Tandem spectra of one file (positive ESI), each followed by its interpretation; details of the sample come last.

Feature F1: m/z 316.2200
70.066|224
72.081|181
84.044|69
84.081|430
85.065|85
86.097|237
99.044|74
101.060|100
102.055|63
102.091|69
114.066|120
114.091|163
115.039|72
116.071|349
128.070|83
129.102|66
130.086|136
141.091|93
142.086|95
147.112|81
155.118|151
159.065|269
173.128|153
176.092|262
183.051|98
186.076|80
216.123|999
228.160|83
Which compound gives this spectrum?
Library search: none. No formula scored well. By mass alone: 147.112 C6H15N2O2+, 116.071 C5H10NO2+, 115.039 C5H7O3+, 86.097 C5H12N+, 84.081 C5H10N+, 84.044 C4H6NO+, 72.081 C4H10N+, 70.066 C4H8N+. Commonly read as 86.097 (leucine or isoleucine immonium), 84.081 (lysine or pipecolate immonium), 70.066 (proline immonium), though other structures fit. RT 64 s.

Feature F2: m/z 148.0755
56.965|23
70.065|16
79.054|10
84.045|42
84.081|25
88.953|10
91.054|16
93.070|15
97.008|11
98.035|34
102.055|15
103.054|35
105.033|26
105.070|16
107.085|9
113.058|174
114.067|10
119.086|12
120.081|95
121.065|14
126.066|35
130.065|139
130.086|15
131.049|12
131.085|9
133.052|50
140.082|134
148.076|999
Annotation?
Ion C9H10NO+, likely [M+H]+ of C9H9NO; structure open. RT 64 s.

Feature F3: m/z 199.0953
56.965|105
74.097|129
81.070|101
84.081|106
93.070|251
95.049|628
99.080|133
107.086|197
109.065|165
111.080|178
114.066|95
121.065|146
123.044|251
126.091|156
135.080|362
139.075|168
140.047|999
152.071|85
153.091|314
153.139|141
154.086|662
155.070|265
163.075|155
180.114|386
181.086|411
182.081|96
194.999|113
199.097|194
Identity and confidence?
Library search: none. No formula scored well. Mass differences fit H2O to 181.086, CH2O2 to 153.091, C2H4O2 to 139.075, CH2O2 + H2O to 135.080. By mass alone: 107.086 C8H11+, 93.070 C7H9+, 81.070 C6H9+. RT 65 s.

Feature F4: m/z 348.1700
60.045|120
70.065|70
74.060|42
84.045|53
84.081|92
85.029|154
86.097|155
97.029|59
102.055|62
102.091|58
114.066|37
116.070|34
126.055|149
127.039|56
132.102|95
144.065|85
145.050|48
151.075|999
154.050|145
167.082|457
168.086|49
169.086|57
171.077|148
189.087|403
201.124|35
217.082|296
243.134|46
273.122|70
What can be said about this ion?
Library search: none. No formula scored well. By mass alone: 144.065 C6H10NO3+, 102.055 C4H8NO2+, 86.097 C5H12N+, 85.029 C4H5O2+, 84.081 C5H10N+, 84.045 C4H6NO+, 70.065 C4H8N+, 60.045 C2H6NO+. Commonly read as 86.097 (leucine or isoleucine immonium), though other structures fit. RT 63 s.

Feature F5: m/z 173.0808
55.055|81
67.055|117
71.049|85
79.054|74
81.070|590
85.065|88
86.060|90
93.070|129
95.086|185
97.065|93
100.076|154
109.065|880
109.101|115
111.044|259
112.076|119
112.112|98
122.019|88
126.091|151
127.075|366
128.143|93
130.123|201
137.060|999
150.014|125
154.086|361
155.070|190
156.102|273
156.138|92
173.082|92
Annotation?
Ion C8H13O4+, likely [M+H]+ of C8H12O4; structure open. RT 65 s.

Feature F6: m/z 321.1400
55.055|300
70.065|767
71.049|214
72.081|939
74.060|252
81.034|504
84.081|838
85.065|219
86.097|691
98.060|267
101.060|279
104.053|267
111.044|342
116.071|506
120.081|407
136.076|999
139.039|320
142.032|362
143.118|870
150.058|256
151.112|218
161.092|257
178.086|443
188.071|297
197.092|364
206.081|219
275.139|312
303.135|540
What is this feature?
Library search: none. No formula scored well. By mass alone: 120.081 C8H10N+, 116.071 C5H10NO2+, 86.097 C5H12N+, 84.081 C5H10N+, 74.060 C3H8NO+, 72.081 C4H10N+, 70.065 C4H8N+, 55.055 C4H7+. Commonly read as 120.081 (phenylalanine immonium), 86.097 (leucine or isoleucine immonium), 84.081 (lysine or pipecolate immonium), though other structures fit. RT 63 s.

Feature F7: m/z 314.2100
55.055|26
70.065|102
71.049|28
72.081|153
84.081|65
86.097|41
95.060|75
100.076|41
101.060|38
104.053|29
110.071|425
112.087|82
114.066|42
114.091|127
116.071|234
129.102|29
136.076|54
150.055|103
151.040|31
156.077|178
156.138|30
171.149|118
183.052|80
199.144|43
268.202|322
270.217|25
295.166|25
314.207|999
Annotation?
Ion C15H28N3O4+, likely [M+H]+ of C15H27N3O4; structure open. RT 66 s.

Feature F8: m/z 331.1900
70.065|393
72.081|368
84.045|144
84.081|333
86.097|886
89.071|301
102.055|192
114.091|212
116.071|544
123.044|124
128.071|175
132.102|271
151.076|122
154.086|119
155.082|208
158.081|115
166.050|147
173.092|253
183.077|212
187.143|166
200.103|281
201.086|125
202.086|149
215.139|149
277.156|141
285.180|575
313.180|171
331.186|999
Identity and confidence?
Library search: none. No formula scored well. Mass differences fit H2O to 313.180. By mass alone: 116.071 C5H10NO2+, 102.055 C4H8NO2+, 89.071 C3H9N2O+, 86.097 C5H12N+, 84.081 C5H10N+, 84.045 C4H6NO+, 72.081 C4H10N+, 70.065 C4H8N+. Commonly read as 86.097 (leucine or isoleucine immonium), 84.081 (lysine or pipecolate immonium), 84.045 (glutamate or glutamine fragment), though other structures fit. RT 62 s.

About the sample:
Species: Homo sapiens
MS platform: Q Exactive
Material: feces
Clinical group: healthy
Method: C18 positive ESI, Q Exactive
Extract: ethanol-water (9:1)
Dataset: Amerindians UrbanizationGradient
